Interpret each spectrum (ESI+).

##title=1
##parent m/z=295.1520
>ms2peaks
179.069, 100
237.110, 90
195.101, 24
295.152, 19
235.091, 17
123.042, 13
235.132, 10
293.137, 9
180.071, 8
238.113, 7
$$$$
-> Best ion formula, uncertain: C14H24NaO5+. Eluted at 10.0 min.
Possible structures for C14H24O5 [M+Na]+ (probability): 16% 1,2-bis[(4S)-2,2-dimethyl-1,3-dioxolan-4-yl]but-3-en-2-ol, C=CC(O)(CC1COC(C)(C)O1)C1COC(C)(C)O1; 84% none of these
Peaks: 179.069 C8H12NaO3+; 235.132 C12H20NaO3+ (loss of C2H4O2); 295.152 precursor

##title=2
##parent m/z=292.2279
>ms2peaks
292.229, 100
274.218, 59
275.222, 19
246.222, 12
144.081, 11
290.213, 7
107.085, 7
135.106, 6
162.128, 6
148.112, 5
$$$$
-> Ion C18H30NO2+, likely [M+H]+ of C18H29NO2; structure open. Eluted at 4.3 min.
Peaks: 107.085 C8H11+; 144.081 C10H10N+; 148.112 C10H14N+; 162.128 C11H16N+; 246.222 C17H28N+ (loss of CH2O2); 274.218 C18H28NO+ (loss of H2O); 292.229 precursor

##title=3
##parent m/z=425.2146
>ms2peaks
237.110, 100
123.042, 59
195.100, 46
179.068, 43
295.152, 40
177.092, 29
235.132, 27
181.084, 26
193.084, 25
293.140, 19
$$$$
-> Ion C20H34NaO8+, likely [M+Na]+ of C20H34O8; structure open. Eluted at 9.5 min.
Peaks: 179.068 C8H12NaO3+; 181.084 C8H14NaO3+; 193.084 C9H14NaO3+; 195.100 C9H16NaO3+; 293.140 C14H22NaO5+; 295.152 C14H24NaO5+

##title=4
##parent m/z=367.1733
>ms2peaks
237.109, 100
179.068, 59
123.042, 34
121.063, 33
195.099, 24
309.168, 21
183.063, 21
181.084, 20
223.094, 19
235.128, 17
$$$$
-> Ion C17H28NaO7+, likely [M+Na]+ of C17H28O7; structure open. This scan alone may not settle the call. Eluted at 10.2 min.
Peaks: 121.063 C6H10NaO+; 179.068 C8H12NaO3+; 181.084 C8H14NaO3+; 183.063 C7H12NaO4+; 195.099 C9H16NaO3+; 223.094 C10H16NaO4+

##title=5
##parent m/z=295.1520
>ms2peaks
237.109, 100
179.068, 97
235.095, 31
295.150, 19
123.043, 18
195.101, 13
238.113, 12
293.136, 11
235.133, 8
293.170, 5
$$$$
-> Best ion formula, uncertain: C14H24NaO5+. Eluted at 9.5 min.
Possible structures for C14H24O5 [M+Na]+ (probability): 16% 1,2-bis[(4S)-2,2-dimethyl-1,3-dioxolan-4-yl]but-3-en-2-ol, C=CC(O)(CC1COC(C)(C)O1)C1COC(C)(C)O1; 84% none of these
Peaks: 179.068 C8H12NaO3+; 235.095 C11H16NaO4+ (loss of C3H8O); 235.133 C12H20NaO3+ (loss of C2H4O2)

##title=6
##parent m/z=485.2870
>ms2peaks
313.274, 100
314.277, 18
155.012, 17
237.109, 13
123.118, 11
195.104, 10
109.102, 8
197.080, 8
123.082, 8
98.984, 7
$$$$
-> Likely the lipid LPG 16:0 (C22H45O9P, [M+H]+). This scan alone may not settle the call. Eluted at 6.8 min.
Peaks: 98.984 H4O4P+; 109.102 C8H13+; 123.082 C8H11O+; 123.118 C9H15+; 195.104 C11H15O3+; 197.080 C10H13O4+; 313.274 C19H37O3+

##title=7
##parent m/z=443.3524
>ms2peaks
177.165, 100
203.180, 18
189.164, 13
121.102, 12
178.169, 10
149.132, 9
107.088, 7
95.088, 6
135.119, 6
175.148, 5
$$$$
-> Ion C29H47O3+, likely [M+H]+ of C29H46O3; structure open. Class: Prenol lipids. Eluted at 7.4 min.
Peaks: 95.088 C7H11+; 107.088 C8H11+; 121.102 C9H13+; 135.119 C10H15+; 149.132 C11H17+; 175.148 C13H19+; 177.165 C13H21+; 189.164 C14H21+; 203.180 C15H23+

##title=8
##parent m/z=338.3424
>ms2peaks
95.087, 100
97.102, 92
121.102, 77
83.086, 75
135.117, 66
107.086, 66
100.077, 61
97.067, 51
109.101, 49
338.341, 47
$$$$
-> Ion C22H44NO+, likely [M+H]+ of C22H43NO; structure open. This scan alone may not settle the call. Eluted at 9.6 min.
Peaks: 83.086 C6H11+; 95.087 C7H11+; 97.067 C6H9O+; 97.102 C7H13+; 100.077 C5H10NO+; 107.086 C8H11+; 109.101 C8H13+; 121.102 C9H13+; 135.117 C10H15+; 338.341 precursor

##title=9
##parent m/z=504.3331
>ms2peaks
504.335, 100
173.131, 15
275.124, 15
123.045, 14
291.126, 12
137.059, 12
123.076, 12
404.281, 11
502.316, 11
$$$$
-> Best ion formula, uncertain: C29H46NO6+. This scan alone may not settle the call. Eluted at 4.9 min.

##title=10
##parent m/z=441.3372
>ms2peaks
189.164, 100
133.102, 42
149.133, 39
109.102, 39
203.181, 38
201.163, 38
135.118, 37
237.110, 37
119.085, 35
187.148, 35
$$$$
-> Ion formula C29H45O3+; adduct and structure open. This scan alone may not settle the call. Eluted at 7.7 min.
Peaks: 109.102 C8H13+; 119.085 C9H11+; 133.102 C10H13+; 135.118 C10H15+; 149.133 C11H17+; 187.148 C14H19+; 189.164 C14H21+; 201.163 C15H21+; 203.181 C15H23+

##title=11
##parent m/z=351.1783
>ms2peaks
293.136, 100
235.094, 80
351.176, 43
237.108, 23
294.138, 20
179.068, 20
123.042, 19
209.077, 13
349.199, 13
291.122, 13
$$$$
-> Ion C17H28NaO6+, likely [M+Na]+ of C17H28O6; structure open. Eluted at 10.3 min.
Peaks: 179.068 C8H12NaO3+; 235.094 C11H16NaO4+; 291.122 C14H20NaO5+ (loss of C3H8O); 293.136 C14H22NaO5+ (loss of C3H6O)

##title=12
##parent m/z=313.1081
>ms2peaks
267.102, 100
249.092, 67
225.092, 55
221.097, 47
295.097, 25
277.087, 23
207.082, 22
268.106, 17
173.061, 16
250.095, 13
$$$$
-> Ion C18H17O5+, likely [M+H]+ of C18H16O5; structure open. Eluted at 3.7 min.
Peaks: 173.061 C11H9O2+; 207.082 C15H11O+; 221.097 C16H13O+ (loss of C2H4O4); 225.092 C15H13O2+ (loss of C3H4O3); 249.092 C17H13O2+ (loss of CH2O2 + H2O); 267.102 C17H15O3+ (loss of CH2O2); 277.087 C18H13O3+ (loss of 2 H2O); 295.097 C18H15O4+ (loss of H2O)

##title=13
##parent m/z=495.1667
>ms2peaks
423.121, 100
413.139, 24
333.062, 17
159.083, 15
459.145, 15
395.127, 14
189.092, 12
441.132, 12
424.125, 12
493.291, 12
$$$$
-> Best ion formula, uncertain: C27H27O9+. Another ion of the same compound would help confirm this. Eluted at 3.9 min.
Peaks: 159.083 C11H11O+; 189.092 C12H13O2+; 333.062 C16H13O8+; 395.127 C26H19O4+; 413.139 C26H21O5+ (loss of CH6O4); 423.121 C27H19O5+ (loss of H8O4); 441.132 C27H21O6+ (loss of 3 H2O); 459.145 C27H23O7+ (loss of 2 H2O)

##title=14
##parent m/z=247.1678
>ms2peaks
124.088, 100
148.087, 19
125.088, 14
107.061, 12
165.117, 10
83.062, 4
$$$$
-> Best ion formula, uncertain: C12H19N6+. Eluted at 8.6 min.
Peaks: 83.062 C4H7N2+; 107.061 C6H7N2+; 124.088 C6H10N3+; 148.087 C8H10N3+ (loss of C4H9N3)

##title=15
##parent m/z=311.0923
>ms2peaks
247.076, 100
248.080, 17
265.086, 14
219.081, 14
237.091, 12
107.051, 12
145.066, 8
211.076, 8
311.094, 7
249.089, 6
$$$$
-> Ion C18H15O5+, likely [M+H]+ of C18H14O5; structure open. Eluted at 3.5 min.
Peaks: 107.051 C7H7O+; 145.066 C10H9O+; 211.076 C14H11O2+; 219.081 C16H11O+ (loss of C2H4O4); 237.091 C16H13O2+ (loss of C2H2O3); 247.076 C17H11O2+ (loss of CH2O2 + H2O); 265.086 C17H13O3+ (loss of CH2O2); 311.094 precursor

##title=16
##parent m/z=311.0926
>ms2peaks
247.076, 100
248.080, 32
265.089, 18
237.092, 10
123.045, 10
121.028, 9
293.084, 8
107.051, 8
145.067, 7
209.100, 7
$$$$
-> Ion C18H15O5+, likely [M+H]+ of C18H14O5; structure open. Eluted at 3.5 min.
Peaks: 107.051 C7H7O+; 121.028 C7H5O2+; 145.067 C10H9O+; 209.100 C15H13O+; 237.092 C16H13O2+ (loss of C2H2O3); 247.076 C17H11O2+ (loss of CH2O2 + H2O); 265.089 C17H13O3+ (loss of CH2O2); 293.084 C18H13O4+ (loss of H2O)

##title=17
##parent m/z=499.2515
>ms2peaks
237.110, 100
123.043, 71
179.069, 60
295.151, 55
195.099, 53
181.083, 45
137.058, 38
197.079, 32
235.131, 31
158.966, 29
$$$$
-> Best ion formula, uncertain: C23H40NaO10+. This scan alone may not settle the call. Eluted at 10.5 min.
Peaks: 137.058 C6H10NaO2+; 179.069 C8H12NaO3+; 181.083 C8H14NaO3+; 195.099 C9H16NaO3+; 197.079 C8H14NaO4+; 235.131 C12H20NaO3+; 295.151 C14H24NaO5+

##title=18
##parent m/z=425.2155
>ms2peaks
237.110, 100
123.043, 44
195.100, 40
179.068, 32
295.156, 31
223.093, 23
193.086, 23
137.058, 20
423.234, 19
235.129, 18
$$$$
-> Ion C20H34NaO8+, likely [M+Na]+ of C20H34O8; structure open. Eluted at 8.9 min.
Peaks: 137.058 C6H10NaO2+; 179.068 C8H12NaO3+; 195.100 C9H16NaO3+

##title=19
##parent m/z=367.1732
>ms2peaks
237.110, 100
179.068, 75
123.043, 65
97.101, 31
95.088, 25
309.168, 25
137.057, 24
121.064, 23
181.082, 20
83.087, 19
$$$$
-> Ion C17H28NaO7+, likely [M+Na]+ of C17H28O7; structure open. This scan alone may not settle the call. Eluted at 9.7 min.
Peaks: 83.087 C6H11+; 95.088 C7H11+; 97.101 C7H13+; 121.064 C6H10NaO+; 137.057 C6H10NaO2+; 179.068 C8H12NaO3+

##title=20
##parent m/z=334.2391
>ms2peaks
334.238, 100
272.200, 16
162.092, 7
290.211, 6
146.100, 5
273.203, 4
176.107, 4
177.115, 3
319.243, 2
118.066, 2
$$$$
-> Ion C20H32NO3+, likely [M+H]+ of C20H31NO3; structure open. Eluted at 4.3 min.
Peaks: 118.066 C8H8N+; 162.092 C10H12NO+; 176.107 C11H14NO+; 272.200 C18H26NO+ (loss of C2H6O2); 290.211 C18H28NO2+ (loss of C2H4O); 334.238 precursor

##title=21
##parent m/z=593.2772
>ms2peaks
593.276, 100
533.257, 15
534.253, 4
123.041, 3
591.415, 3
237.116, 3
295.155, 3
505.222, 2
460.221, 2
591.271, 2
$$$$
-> Best ion formula, uncertain: C32H42NaO9+. This scan alone may not settle the call. Eluted at 8.2 min.

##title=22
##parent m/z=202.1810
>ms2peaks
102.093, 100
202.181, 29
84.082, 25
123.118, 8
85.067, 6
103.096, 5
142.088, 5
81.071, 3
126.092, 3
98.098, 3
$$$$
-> Best ion formula, uncertain: C11H24NO2+. This scan alone may not settle the call. Eluted at 0.3 min.
Possible structures for C11H23NO2 [M+H]+ (probability): 35% 4-Hydroxy-1-(2-hydroxyethyl)-2,2,6,6-tetramethylpiperidine, CC1(C)CC(O)CC(C)(C)N1CCO; 3% 2,2-diethyl-1-hydroxy-6,6-dimethylpiperidin-4-ol, CCC1(CC)CC(O)CC(C)(C)N1O; 62% none of these
Peaks: 84.082 C5H10N+; 85.067 C5H9O+; 102.093 C5H12NO+; 123.118 C9H15+ (loss of C2H9NO2); 202.181 precursor

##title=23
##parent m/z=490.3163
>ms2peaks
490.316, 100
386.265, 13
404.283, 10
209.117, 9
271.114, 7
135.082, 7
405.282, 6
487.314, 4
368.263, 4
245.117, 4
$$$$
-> Best ion formula, uncertain: C28H44NO6+. This scan alone may not settle the call. Eluted at 4.8 min.
Peaks: 135.082 C9H11O+; 209.117 C12H17O3+; 245.117 C15H17O3+; 368.263 C24H34NO2+; 404.283 C24H38NO4+ (loss of C4H6O2); 490.316 precursor

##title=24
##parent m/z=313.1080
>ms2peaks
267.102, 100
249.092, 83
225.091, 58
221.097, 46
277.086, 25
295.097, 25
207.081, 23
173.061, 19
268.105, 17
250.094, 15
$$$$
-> Ion C18H17O5+, likely [M+H]+ of C18H16O5; structure open. Eluted at 3.8 min.
Peaks: 173.061 C11H9O2+; 207.081 C15H11O+; 221.097 C16H13O+ (loss of C2H4O4); 225.091 C15H13O2+ (loss of C3H4O3); 249.092 C17H13O2+ (loss of CH2O2 + H2O); 267.102 C17H15O3+ (loss of CH2O2); 277.086 C18H13O3+ (loss of 2 H2O); 295.097 C18H15O4+ (loss of H2O)

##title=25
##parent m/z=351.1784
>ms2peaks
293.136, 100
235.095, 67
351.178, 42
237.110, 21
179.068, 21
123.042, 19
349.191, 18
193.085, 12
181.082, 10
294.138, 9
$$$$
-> Ion C17H28NaO6+, likely [M+Na]+ of C17H28O6; structure open. Eluted at 9.7 min.
Peaks: 179.068 C8H12NaO3+; 193.085 C9H14NaO3+; 235.095 C11H16NaO4+; 293.136 C14H22NaO5+ (loss of C3H6O); 351.178 precursor

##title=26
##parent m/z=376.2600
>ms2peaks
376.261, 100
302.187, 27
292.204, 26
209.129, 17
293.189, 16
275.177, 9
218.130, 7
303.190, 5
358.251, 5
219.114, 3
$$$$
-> [M+H]+ of C21H33N3O3, probably CC(C)(C)C(=O)Nc1cc(NC(=O)C(C)(C)C)cc(NC(=O)C(C)(C)C)c1. Class: Benzene and substituted derivatives. Eluted at 5.5 min.
Possible structures for C21H33N3O3 [M+H]+ (probability): 70% CC(C)(C)C(=O)Nc1cc(NC(=O)C(C)(C)C)cc(NC(=O)C(C)(C)C)c1; 30% none of these
Peaks: 209.129 C11H17N2O2+; 218.130 C12H16N3O+; 219.114 C12H15N2O2+; 275.177 C16H23N2O2+ (*c1cc(NC(=O)C(C)(C)C)cc(NC(=O)C(C)(C)C)c1); 292.204 C16H26N3O2+ (*Nc1cc(NC(=O)C(C)(C)C)cc(NC(=O)C(C)(C)C)c1); 302.187 C17H24N3O2+ (loss of C4H10O); 358.251 C21H32N3O2+ (loss of H2O); 376.261 precursor

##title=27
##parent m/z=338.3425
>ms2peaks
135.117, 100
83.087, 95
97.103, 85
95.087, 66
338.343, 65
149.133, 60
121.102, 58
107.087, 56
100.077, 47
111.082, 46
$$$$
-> Ion C22H44NO+, likely [M+H]+ of C22H43NO; structure open. Class: Fatty Acyls. Eluted at 9.1 min.
Peaks: 83.087 C6H11+; 95.087 C7H11+; 97.103 C7H13+; 100.077 C5H10NO+; 107.087 C8H11+; 111.082 C7H11O+; 121.102 C9H13+; 135.117 C10H15+; 149.133 C11H17+; 338.343 precursor

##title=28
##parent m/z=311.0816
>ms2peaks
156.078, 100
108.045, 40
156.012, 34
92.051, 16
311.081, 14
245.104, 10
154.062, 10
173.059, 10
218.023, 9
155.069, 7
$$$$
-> [M+H]+ of C12H14N4O4S, probably Sulfadimethoxine, COc1cc(NS(=O)(=O)c2ccc(N)cc2)nc(OC)n1. Class: Benzene and substituted derivatives. Eluted at 3.9 min.
Possible structures for C12H14N4O4S [M+H]+ (probability): 79% Sulfadimethoxine, COc1cc(NS(=O)(=O)c2ccc(N)cc2)nc(OC)n1; 9% sulphamoprine, COc1cc(OC)nc(NS(=O)(=O)c2ccc(N)cc2)n1; 5% Sulfadoxine, COc1ncnc(NS(=O)(=O)c2ccc(N)cc2)c1OC; 7% none of these
Peaks: 92.051 C6H6N+ (*c1ccc(N)cc1); 108.045 C6H6NO+; 154.062 C6H8N3O2+ (*Nc1cc(OC)nc(OC)n1); 156.012 C6H6NO2S+ (*S(=O)(=O)c1ccc(N)cc1); 156.078 C6H10N3O2+ (*Nc1cc(OC)nc(OC)n1); 245.104 C12H13N4O2+ (loss of H2O2S); 311.081 precursor

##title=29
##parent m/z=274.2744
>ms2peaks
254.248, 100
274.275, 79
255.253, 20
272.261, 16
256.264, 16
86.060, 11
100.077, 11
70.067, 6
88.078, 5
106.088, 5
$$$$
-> Ion formula C16H36NO2+; adduct and structure open. Eluted at 5.4 min.

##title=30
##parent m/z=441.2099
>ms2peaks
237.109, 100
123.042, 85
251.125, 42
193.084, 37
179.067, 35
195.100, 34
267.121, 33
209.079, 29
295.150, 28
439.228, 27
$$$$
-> Ion C20H34NaO9+, likely [M+Na]+ of C20H34O9; structure open. This scan alone may not settle the call. Eluted at 10.4 min.
Peaks: 179.067 C8H12NaO3+; 193.084 C9H14NaO3+; 195.100 C9H16NaO3+; 209.079 C9H14NaO4+; 251.125 C12H20NaO4+; 267.121 C12H20NaO5+; 295.150 C14H24NaO5+

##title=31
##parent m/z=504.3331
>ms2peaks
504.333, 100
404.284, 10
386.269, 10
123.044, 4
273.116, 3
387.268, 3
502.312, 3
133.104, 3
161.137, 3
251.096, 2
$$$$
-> Best ion formula, uncertain: C29H46NO6+. This scan alone may not settle the call. Eluted at 4.8 min.
Peaks: 273.116 C16H17O4+; 387.268 C28H35O+; 404.284 C24H38NO4+; 504.333 precursor

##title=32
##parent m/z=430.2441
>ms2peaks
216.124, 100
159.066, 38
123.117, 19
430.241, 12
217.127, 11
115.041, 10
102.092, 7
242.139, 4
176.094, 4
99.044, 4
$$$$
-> [M+H]+ of C21H35NO8, probably COC(=O)CCC(=O)OCCN1C(C)(C)CC(OC(=O)CCC(=O)OC)CC1(C)C. Class: Carboxylic acids and derivatives. Eluted at 3.5 min.
Possible structures for C21H35NO8 [M+H]+ (probability): 78% COC(=O)CCC(=O)OCCN1C(C)(C)CC(OC(=O)CCC(=O)OC)CC1(C)C; 22% none of these
Peaks: 99.044 C5H7O2+; 102.092 C5H12NO+; 115.041 C5H7O3+ (*C(=O)CCC(=O)OC); 123.117 C9H15+; 159.066 C7H11O4+ (*CCOC(=O)CCC(=O)OC); 176.094 C7H14NO4+; 216.124 C10H18NO4+; 242.139 C12H20NO4+; 430.241 precursor

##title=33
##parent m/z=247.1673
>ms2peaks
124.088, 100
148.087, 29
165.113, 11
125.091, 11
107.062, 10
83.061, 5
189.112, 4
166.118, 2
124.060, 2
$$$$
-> Best ion formula, uncertain: C12H19N6+. Eluted at 9.7 min.
Peaks: 83.061 C4H7N2+; 107.062 C6H7N2+; 124.088 C6H10N3+; 148.087 C8H10N3+ (loss of C4H9N3); 165.113 C8H13N4+ (loss of C4H6N2)

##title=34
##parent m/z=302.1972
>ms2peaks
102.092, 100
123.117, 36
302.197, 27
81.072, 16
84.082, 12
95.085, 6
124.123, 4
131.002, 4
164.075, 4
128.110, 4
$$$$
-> Best ion formula, uncertain: C15H28NO5+. This scan alone may not settle the call. Eluted at 1.1 min.
Possible structures for C15H27NO5 [M+H]+ (probability): 40% CC1(C)CC(OC(=O)CCC(=O)O)CC(C)(C)N1CCO; 3% CC1(C)CC(O)CC(C)(C)N1CCOC(=O)CCC(=O)O; 57% none of these
Peaks: 81.072 C6H9+; 84.082 C5H10N+; 95.085 C7H11+; 102.092 C5H12NO+; 123.117 C9H15+; 302.197 precursor

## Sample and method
Source: Ceratotherium simum simum
MS platform: maXis
Study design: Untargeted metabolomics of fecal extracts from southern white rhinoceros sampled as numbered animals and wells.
Extract: methanol
Material: feces
Method: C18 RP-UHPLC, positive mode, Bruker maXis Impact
Study: SD Zoo - TheWilds - Maxis
Keywords: Rhino, fecal
Repository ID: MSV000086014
